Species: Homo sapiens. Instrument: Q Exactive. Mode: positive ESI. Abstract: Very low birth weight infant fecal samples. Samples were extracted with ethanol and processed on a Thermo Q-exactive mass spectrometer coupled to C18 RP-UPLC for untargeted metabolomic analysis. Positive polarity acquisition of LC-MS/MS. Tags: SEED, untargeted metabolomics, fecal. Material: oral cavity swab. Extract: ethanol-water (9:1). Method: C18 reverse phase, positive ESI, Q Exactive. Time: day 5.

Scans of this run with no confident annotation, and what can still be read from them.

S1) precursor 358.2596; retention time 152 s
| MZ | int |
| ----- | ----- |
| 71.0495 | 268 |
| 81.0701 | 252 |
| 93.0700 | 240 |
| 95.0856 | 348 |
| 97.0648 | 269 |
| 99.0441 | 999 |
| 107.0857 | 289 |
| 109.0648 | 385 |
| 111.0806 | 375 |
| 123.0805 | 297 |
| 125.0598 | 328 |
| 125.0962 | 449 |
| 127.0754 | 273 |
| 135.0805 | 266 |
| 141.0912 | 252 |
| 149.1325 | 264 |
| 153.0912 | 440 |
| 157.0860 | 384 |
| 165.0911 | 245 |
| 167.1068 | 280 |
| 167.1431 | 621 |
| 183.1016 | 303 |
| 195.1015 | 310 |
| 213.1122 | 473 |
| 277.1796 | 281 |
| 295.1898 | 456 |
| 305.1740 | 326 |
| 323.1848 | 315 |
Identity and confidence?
C19H36NO5+; most likely C19H32O5 as [M+NH4]+. No structure assigned. (p = 0.75).
Peaks:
- 71.0495 C4H7O+
- 81.0701 C6H9+
- 93.0700 C7H9+
- 95.0856 C7H11+
- 97.0648 C6H9O+
- 99.0441 C5H7O2+
- 107.0857 C8H11+
- 109.0648 C7H9O+
- 111.0806 C7H11O+
- 123.0805 C8H11O+
- 125.0598 C7H9O2+
- 125.0962 C8H13O+
- 127.0754 C7H11O2+
- 135.0805 C9H11O+
- 141.0912 C8H13O2+
- 149.1325 C11H17+
- 153.0912 C9H13O2+
- 157.0860 C8H13O3+
- 165.0911 C10H13O2+
- 167.1068 C10H15O2+
- 167.1431 C11H19O+
- 183.1016 C10H15O3+
- 195.1015 C11H15O3+
- 213.1122 C11H17O4+
- 277.1796 C17H25O3+
- 295.1898 C17H27O4+

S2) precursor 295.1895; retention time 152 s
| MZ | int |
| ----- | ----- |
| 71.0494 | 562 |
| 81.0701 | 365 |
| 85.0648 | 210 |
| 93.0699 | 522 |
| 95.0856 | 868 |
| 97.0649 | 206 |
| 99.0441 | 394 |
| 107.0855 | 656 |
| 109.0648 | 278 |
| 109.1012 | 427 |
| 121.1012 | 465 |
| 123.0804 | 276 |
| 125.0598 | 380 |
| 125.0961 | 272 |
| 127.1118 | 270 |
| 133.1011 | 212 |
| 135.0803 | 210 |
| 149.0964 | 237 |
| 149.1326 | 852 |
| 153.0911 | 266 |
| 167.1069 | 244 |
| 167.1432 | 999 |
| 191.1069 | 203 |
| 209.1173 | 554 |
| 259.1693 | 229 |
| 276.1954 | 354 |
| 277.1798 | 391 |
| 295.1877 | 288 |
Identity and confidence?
C17H27O4+; most likely C17H26O4 as [M+H]+. No structure assigned. (p = 0.74).
Peaks:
- 71.0494 C4H7O+
- 81.0701 C6H9+
- 85.0648 C5H9O+
- 93.0699 C7H9+
- 95.0856 C7H11+
- 97.0649 C6H9O+
- 99.0441 C5H7O2+
- 107.0855 C8H11+
- 109.0648 C7H9O+
- 109.1012 C8H13+
- 121.1012 C9H13+
- 123.0804 C8H11O+
- 125.0598 C7H9O2+
- 125.0961 C8H13O+
- 127.1118 C8H15O+
- 133.1011 C10H13+
- 135.0803 C9H11O+
- 149.0964 C10H13O+
- 149.1326 C11H17+
- 153.0911 C9H13O2+
- 167.1069 C10H15O2+
- 167.1432 C11H19O+
- 191.1069 C12H15O2+
- 209.1173 C12H17O3+
- 259.1693 C17H23O2+
- 277.1798 C17H25O3+
- 295.1877 precursor

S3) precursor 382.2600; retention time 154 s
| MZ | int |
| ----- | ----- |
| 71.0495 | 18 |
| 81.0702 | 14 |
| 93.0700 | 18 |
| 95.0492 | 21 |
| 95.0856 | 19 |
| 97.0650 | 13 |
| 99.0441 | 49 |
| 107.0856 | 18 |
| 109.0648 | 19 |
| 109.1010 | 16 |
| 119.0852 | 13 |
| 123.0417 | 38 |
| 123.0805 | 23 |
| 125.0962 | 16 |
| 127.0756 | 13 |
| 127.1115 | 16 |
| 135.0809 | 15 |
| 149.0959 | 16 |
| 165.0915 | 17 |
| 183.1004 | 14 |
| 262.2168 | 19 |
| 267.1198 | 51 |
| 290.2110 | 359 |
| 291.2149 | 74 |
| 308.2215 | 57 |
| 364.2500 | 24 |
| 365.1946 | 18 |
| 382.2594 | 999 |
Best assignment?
Ion formula probably C21H36NO5+. (p = 0.73).
Peaks:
- 71.0495 C4H7O+
- 81.0702 C6H9+
- 93.0700 C7H9+
- 95.0492 C6H7O+
- 95.0856 C7H11+
- 99.0441 C5H7O2+
- 107.0856 C8H11+
- 109.0648 C7H9O+
- 109.1010 C8H13+
- 123.0805 C8H11O+
- 125.0962 C8H13O+
- 127.1115 C8H15O+
- 135.0809 C9H11O+
- 149.0959 C10H13O+
- 165.0915 C10H13O2+
- 262.2168 C17H28NO+
- 290.2110 C18H28NO2+
- 308.2215 C18H30NO3+
- 364.2500 C21H34NO4+
- 382.2594 precursor

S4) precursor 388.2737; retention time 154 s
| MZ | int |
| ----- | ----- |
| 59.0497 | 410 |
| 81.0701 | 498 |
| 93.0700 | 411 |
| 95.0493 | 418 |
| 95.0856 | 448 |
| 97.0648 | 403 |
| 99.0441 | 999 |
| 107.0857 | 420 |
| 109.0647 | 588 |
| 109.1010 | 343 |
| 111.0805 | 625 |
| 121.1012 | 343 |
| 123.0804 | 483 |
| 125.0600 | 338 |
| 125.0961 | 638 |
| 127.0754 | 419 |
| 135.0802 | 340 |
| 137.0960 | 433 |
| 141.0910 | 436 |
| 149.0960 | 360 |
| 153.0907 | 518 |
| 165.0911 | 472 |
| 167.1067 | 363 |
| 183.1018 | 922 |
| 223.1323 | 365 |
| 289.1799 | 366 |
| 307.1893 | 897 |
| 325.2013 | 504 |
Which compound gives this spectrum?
Small ions: 121.1012 C9H13+, 109.1010 C8H13+, 107.0857 C8H11+, 95.0856 C7H11+, 93.0700 C7H9+, 81.0701 C6H9+, 59.0497 C3H7O+.

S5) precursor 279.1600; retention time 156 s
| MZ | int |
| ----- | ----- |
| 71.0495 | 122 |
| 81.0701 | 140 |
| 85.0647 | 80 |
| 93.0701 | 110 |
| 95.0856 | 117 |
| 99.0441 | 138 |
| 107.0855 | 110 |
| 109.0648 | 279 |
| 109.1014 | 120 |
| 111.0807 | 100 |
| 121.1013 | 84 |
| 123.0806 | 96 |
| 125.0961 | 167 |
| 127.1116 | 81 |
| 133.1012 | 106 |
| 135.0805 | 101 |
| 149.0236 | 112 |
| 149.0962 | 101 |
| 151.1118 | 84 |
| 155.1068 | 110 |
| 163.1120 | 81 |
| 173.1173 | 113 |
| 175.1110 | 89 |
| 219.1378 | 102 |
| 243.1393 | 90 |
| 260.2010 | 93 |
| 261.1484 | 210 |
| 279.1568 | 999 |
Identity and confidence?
Losses from the precursor: H2O to 261.1484, 2 H2O to 243.1393, C2H4O2 to 219.1378, C6H10O4 to 133.1012. Candidate ion formulas, none certain: C16H23O4+ (score 0.89, explains 96%). Under C16H23O4+: assigned ions: 261.1484 C16H21O3+, 243.1393 C16H19O2+, 219.1378 C14H19O2+, 175.1110 C12H15O+, 173.1173 C9H17O3+, 163.1120 C11H15O+, 155.1068 C9H15O2+, 151.1118 C10H15O+, 149.0962 C10H13O+, 149.0236 C8H5O3+, 135.0805 C9H11O+, 133.1012 C10H13+, 127.1116 C8H15O+, 125.0961 C8H13O+, 123.0806 C8H11O+, 121.1013 C9H13+, 111.0807 C7H11O+, 109.1014 C8H13+, 109.0648 C7H9O+, 107.0855 C8H11+, 99.0441 C5H7O2+, 95.0856 C7H11+, 93.0701 C7H9+, 85.0647 C5H9O+, 81.0701 C6H9+, 71.0495 C4H7O+. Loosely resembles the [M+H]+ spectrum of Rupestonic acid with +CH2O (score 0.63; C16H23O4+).

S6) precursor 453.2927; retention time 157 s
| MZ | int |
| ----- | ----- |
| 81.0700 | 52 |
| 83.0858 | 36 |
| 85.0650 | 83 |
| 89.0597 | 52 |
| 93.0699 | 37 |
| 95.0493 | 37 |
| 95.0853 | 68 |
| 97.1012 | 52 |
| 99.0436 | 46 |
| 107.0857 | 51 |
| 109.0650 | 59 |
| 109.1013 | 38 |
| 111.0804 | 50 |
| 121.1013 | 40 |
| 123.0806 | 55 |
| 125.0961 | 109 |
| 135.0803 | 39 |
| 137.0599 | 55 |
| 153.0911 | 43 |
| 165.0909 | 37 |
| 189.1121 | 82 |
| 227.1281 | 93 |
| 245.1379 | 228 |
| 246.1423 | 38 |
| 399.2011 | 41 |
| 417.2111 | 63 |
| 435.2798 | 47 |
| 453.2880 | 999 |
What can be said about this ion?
Small ions: 121.1013 C9H13+, 109.1013 C8H13+, 107.0857 C8H11+, 97.1012 C7H13+, 95.0853 C7H11+, 93.0699 C7H9+, 89.0597 C4H9O2+, 83.0858 C6H11+, 81.0700 C6H9+. Often a marker: 89.0597 (polyethylene glycol unit); isomers are possible. Candidate ion formulas, none certain: C24H41N2O6+ (score 0.15, explains 87%).

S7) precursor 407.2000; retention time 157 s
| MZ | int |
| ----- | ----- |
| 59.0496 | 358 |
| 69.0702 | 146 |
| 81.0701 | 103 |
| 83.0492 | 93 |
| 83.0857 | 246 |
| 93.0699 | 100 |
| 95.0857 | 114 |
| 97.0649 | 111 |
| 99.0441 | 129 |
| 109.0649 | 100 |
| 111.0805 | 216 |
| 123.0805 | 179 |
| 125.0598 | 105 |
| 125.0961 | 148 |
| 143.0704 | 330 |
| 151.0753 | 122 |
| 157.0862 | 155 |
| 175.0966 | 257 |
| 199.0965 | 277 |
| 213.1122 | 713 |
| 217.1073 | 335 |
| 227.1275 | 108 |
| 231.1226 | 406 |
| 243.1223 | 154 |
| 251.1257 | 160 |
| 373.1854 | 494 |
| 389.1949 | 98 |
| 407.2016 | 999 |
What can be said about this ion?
Small ions: 95.0857 C7H11+, 93.0699 C7H9+, 83.0857 C6H11+, 81.0701 C6H9+, 69.0702 C5H9+, 59.0496 C3H7O+.

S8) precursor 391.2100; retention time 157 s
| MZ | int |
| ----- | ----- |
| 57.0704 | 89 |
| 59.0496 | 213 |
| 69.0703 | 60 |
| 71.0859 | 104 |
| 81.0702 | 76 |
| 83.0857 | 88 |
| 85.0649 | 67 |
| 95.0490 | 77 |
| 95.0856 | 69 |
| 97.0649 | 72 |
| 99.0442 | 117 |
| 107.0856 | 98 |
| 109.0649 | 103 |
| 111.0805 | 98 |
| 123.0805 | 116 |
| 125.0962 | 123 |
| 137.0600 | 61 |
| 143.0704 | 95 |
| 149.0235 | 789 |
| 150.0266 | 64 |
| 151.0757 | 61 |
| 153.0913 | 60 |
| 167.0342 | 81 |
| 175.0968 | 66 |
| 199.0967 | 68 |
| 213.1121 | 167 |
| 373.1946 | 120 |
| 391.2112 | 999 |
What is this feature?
Ion formula probably C20H32NaO6+. (p = 0.67).
Peaks:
- 57.0704 C4H9+
- 59.0496 C3H7O+
- 69.0703 C5H9+
- 71.0859 C5H11+
- 81.0702 C6H9+
- 83.0857 C6H11+
- 85.0649 C5H9O+
- 95.0490 C6H7O+
- 95.0856 C7H11+
- 97.0649 C6H9O+
- 99.0442 C5H7O2+
- 107.0856 C8H11+
- 109.0649 C7H9O+
- 111.0805 C7H11O+
- 123.0805 C8H11O+
- 125.0962 C8H13O+
- 137.0600 C8H9O2+
- 143.0704 C7H11O3+
- 149.0235 C8H5O3+
- 151.0757 C9H11O2+
- 153.0913 C9H13O2+
- 167.0342 C8H7O4+
- 175.0968 C8H15O4+
- 199.0967 C10H15O4+
- 213.1121 C11H17O4+
- 391.2112 precursor

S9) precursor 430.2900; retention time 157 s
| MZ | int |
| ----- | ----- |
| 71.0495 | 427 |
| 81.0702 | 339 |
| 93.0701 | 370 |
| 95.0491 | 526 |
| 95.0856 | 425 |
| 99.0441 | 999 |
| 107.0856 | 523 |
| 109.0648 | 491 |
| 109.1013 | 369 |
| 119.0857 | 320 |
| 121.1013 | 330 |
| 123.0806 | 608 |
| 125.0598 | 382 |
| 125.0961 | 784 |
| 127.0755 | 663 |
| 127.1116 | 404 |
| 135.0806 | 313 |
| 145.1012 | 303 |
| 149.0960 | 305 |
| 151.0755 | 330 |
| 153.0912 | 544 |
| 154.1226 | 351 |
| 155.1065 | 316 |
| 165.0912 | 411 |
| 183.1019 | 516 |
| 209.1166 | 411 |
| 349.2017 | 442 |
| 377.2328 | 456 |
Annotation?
Small ions: 145.1012 C11H13+, 121.1013 C9H13+, 119.0857 C9H11+, 109.1013 C8H13+, 107.0856 C8H11+, 95.0856 C7H11+, 93.0701 C7H9+, 81.0702 C6H9+, 71.0495 C4H7O+. Candidate ion formulas, none certain: C21H40N3O6+ (score 0.11, explains 100%).

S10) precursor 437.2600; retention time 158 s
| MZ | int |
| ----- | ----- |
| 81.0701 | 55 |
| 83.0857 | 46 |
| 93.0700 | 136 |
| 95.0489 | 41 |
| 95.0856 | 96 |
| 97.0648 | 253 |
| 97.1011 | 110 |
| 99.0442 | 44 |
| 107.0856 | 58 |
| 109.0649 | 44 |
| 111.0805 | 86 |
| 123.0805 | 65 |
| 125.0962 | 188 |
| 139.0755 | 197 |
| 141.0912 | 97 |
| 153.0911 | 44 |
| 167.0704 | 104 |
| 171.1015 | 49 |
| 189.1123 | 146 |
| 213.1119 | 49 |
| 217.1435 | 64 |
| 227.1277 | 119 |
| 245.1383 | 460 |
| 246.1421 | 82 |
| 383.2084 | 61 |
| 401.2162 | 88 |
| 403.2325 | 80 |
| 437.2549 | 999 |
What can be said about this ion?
Small ions: 107.0856 C8H11+, 97.1011 C7H13+, 95.0856 C7H11+, 93.0700 C7H9+, 83.0857 C6H11+, 81.0701 C6H9+. Candidate ion formulas, none certain: C18H37N4O8+ (score 0.08, explains 92%).

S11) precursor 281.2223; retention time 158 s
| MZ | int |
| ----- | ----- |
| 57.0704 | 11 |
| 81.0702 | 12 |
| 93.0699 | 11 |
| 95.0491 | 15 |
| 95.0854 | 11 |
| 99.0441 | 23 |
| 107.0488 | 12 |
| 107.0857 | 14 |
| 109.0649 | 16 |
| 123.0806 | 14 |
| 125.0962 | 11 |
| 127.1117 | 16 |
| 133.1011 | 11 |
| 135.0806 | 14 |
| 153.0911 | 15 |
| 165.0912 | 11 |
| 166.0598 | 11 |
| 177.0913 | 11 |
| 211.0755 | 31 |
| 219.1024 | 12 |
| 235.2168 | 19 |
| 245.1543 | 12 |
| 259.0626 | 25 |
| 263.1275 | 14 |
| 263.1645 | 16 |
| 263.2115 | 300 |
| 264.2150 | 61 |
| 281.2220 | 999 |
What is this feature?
C16H29N2O2+; most likely C16H28N2O2 as [M+H]+. No structure assigned. (p = 0.74).
Peaks:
- 81.0702 C6H9+
- 95.0491 C6H7O+
- 99.0441 C5H7O2+
- 107.0857 C8H11+
- 109.0649 C7H9O+
- 123.0806 C8H11O+
- 127.1117 C8H15O+
- 135.0806 C9H11O+
- 153.0911 C9H13O2+
- 235.2168 C15H27N2+
- 263.2115 C16H27N2O+
- 281.2220 precursor

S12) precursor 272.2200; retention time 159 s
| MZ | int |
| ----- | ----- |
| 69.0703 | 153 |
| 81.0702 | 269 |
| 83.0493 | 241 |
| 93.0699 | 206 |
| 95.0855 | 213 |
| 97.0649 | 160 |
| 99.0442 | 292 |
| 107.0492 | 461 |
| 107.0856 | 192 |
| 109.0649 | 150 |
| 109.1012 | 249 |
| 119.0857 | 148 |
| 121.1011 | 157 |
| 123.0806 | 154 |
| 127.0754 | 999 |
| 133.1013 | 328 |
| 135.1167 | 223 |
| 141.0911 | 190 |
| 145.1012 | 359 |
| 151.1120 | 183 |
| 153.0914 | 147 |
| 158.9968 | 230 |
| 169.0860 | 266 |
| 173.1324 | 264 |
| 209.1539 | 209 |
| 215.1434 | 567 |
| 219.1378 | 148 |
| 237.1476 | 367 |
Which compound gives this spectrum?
C15H30NO3+; most likely C15H26O3 as [M+NH4]+. No structure assigned. (p = 0.80).
Peaks:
- 69.0703 C5H9+
- 81.0702 C6H9+
- 83.0493 C5H7O+
- 93.0699 C7H9+
- 95.0855 C7H11+
- 97.0649 C6H9O+
- 99.0442 C5H7O2+
- 107.0492 C7H7O+
- 107.0856 C8H11+
- 109.0649 C7H9O+
- 109.1012 C8H13+
- 119.0857 C9H11+
- 121.1011 C9H13+
- 123.0806 C8H11O+
- 127.0754 C7H11O2+
- 133.1013 C10H13+
- 135.1167 C10H15+
- 141.0911 C8H13O2+
- 145.1012 C11H13+
- 173.1324 C13H17+
- 209.1539 C13H21O2+

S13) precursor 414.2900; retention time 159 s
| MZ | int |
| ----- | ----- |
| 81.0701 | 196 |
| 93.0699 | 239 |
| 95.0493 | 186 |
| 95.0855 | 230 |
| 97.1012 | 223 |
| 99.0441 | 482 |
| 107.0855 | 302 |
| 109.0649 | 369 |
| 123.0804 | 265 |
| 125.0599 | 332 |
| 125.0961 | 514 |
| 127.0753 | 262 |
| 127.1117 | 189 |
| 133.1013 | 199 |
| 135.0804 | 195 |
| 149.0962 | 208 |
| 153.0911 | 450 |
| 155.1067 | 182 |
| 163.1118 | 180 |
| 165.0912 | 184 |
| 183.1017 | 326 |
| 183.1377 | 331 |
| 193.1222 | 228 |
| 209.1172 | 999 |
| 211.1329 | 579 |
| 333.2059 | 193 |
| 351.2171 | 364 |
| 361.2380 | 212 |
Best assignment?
Small ions: 133.1013 C10H13+, 107.0855 C8H11+, 97.1012 C7H13+, 95.0855 C7H11+, 93.0699 C7H9+, 81.0701 C6H9+.

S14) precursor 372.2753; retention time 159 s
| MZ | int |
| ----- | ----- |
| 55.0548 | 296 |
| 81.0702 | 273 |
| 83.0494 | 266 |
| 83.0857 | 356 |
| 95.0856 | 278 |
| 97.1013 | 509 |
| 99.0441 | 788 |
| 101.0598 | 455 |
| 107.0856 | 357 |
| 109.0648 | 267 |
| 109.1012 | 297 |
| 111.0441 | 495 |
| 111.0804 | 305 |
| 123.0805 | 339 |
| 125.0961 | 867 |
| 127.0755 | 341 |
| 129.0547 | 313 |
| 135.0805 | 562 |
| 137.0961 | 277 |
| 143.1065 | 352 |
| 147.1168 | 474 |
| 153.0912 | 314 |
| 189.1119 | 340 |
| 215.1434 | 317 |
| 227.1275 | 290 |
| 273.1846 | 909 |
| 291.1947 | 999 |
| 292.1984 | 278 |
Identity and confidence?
C20H38NO5+; most likely C20H34O5 as [M+NH4]+. No structure assigned. A better scan would help confirm this. (p = 0.76).
Peaks:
- 55.0548 C4H7+
- 81.0702 C6H9+
- 83.0494 C5H7O+
- 83.0857 C6H11+
- 95.0856 C7H11+
- 97.1013 C7H13+
- 99.0441 C5H7O2+
- 101.0598 C5H9O2+
- 107.0856 C8H11+
- 109.0648 C7H9O+
- 109.1012 C8H13+
- 111.0441 C6H7O2+
- 111.0804 C7H11O+
- 123.0805 C8H11O+
- 125.0961 C8H13O+
- 127.0755 C7H11O2+
- 129.0547 C6H9O3+
- 135.0805 C9H11O+
- 137.0961 C9H13O+
- 143.1065 C8H15O2+
- 147.1168 C11H15+
- 153.0912 C9H13O2+
- 189.1119 C9H17O4+
- 227.1275 C12H19O4+
- 273.1846 C18H25O2+
- 291.1947 C18H27O3+

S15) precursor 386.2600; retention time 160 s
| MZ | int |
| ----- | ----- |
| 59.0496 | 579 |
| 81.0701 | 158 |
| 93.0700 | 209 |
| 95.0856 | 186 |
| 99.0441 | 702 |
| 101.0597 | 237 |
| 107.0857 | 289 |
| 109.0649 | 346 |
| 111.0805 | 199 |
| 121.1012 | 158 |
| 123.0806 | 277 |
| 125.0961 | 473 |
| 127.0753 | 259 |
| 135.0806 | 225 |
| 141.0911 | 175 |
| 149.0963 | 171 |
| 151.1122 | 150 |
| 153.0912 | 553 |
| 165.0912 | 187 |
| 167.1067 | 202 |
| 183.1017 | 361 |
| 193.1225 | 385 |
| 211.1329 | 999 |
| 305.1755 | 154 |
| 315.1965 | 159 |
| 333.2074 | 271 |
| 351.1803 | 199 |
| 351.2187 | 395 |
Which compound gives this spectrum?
Small ions: 151.1122 C10H15O+, 121.1012 C9H13+, 107.0857 C8H11+, 95.0856 C7H11+, 93.0700 C7H9+, 81.0701 C6H9+, 59.0496 C3H7O+.

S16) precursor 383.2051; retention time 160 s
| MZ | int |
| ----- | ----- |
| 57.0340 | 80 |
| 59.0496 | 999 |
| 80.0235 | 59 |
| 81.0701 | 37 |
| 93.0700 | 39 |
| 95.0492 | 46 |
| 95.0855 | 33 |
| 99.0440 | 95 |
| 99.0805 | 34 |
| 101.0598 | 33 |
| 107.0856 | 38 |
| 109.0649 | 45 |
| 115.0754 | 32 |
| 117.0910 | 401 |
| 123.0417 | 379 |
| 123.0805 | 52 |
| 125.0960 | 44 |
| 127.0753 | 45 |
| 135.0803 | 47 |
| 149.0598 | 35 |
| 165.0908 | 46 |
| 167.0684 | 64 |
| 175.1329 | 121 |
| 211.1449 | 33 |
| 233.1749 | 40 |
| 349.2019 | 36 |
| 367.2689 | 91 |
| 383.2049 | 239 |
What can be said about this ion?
Ion formula probably C18H32NaO7+. Another ion of the same compound would help confirm this. (p = 0.73).
Peaks:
- 57.0340 C3H5O+
- 59.0496 C3H7O+
- 95.0492 C6H7O+
- 99.0440 C5H7O2+
- 109.0649 C7H9O+
- 117.0910 C6H13O2+
- 123.0417 C5H8NaO2+
- 123.0805 C8H11O+
- 125.0960 C8H13O+
- 127.0753 C7H11O2+
- 135.0803 C9H11O+
- 165.0908 C10H13O2+
- 167.0684 C7H12NaO3+
- 175.1329 C9H19O3+
- 233.1749 C12H25O4+
- 383.2049 precursor

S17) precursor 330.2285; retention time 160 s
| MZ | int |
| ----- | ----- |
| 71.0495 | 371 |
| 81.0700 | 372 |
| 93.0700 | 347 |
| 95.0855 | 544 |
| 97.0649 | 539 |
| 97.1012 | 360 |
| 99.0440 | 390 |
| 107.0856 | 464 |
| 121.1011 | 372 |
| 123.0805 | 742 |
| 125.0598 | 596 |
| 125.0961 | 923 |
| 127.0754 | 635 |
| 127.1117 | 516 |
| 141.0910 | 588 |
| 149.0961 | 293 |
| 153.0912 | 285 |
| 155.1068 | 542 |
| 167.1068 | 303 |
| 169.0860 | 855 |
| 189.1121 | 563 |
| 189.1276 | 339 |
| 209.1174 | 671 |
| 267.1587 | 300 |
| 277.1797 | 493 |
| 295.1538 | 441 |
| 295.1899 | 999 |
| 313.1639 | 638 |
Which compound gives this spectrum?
C17H32NO5+; most likely C17H28O5 as [M+NH4]+. No structure assigned. A better scan would help confirm this. (p = 0.84).
Peaks:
- 71.0495 C4H7O+
- 81.0700 C6H9+
- 93.0700 C7H9+
- 95.0855 C7H11+
- 97.0649 C6H9O+
- 97.1012 C7H13+
- 99.0440 C5H7O2+
- 107.0856 C8H11+
- 121.1011 C9H13+
- 123.0805 C8H11O+
- 125.0598 C7H9O2+
- 125.0961 C8H13O+
- 127.0754 C7H11O2+
- 127.1117 C8H15O+
- 141.0910 C8H13O2+
- 149.0961 C10H13O+
- 153.0912 C9H13O2+
- 155.1068 C9H15O2+
- 167.1068 C10H15O2+
- 169.0860 C9H13O3+
- 189.1121 C9H17O4+
- 267.1587 C15H23O4+
- 277.1797 C17H25O3+
- 295.1899 C17H27O4+

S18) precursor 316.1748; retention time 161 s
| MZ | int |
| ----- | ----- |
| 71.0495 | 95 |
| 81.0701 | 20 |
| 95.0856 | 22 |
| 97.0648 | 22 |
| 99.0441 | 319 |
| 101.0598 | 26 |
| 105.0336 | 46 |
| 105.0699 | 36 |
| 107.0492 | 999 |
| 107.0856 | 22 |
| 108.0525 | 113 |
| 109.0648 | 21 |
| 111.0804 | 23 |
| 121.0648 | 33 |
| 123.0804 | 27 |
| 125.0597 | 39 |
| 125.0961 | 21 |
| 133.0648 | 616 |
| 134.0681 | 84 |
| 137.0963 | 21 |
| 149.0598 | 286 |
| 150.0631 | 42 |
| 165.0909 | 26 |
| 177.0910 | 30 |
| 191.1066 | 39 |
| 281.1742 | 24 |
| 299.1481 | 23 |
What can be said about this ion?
Ion formula probably C15H26NO6+. (p = 0.59).
Peaks:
- 71.0495 C4H7O+
- 99.0441 C5H7O2+
- 105.0336 C7H5O+
- 107.0492 C7H7O+
- 133.0648 C9H9O+
- 149.0598 C9H9O2+

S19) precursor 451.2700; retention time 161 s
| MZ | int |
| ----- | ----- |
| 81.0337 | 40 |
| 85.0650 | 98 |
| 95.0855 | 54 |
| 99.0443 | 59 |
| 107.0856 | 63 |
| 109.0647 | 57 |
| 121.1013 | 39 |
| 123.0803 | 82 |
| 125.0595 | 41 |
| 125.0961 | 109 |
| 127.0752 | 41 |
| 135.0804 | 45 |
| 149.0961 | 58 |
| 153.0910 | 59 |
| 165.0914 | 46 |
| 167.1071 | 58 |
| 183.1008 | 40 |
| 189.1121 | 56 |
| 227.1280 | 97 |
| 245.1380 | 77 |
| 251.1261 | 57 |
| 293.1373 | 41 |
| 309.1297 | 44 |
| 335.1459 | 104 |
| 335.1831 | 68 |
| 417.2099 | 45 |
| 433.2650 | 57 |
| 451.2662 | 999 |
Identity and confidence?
Ion formula probably C25H39O7+. A better scan would help confirm this. (p = 0.79).
Peaks:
- 81.0337 C5H5O+
- 85.0650 C5H9O+
- 95.0855 C7H11+
- 99.0443 C5H7O2+
- 107.0856 C8H11+
- 109.0647 C7H9O+
- 121.1013 C9H13+
- 123.0803 C8H11O+
- 125.0595 C7H9O2+
- 125.0961 C8H13O+
- 127.0752 C7H11O2+
- 135.0804 C9H11O+
- 149.0961 C10H13O+
- 153.0910 C9H13O2+
- 165.0914 C10H13O2+
- 167.1071 C10H15O2+
- 183.1008 C10H15O3+
- 189.1121 C9H17O4+
- 227.1280 C12H19O4+
- 245.1380 C12H21O5+
- 293.1373 C16H21O5+
- 451.2662 precursor
